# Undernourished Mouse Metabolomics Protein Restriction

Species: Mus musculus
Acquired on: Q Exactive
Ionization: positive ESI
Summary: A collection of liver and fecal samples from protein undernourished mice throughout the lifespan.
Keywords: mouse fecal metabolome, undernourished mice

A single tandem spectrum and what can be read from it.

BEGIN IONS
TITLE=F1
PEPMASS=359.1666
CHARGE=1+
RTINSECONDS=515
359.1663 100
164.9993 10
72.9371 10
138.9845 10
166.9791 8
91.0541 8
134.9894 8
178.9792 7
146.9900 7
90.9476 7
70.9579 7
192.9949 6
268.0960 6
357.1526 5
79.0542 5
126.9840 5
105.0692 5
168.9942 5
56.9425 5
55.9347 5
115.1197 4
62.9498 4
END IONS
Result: Likely iron adduct ion: FeC17H34NOCl+.
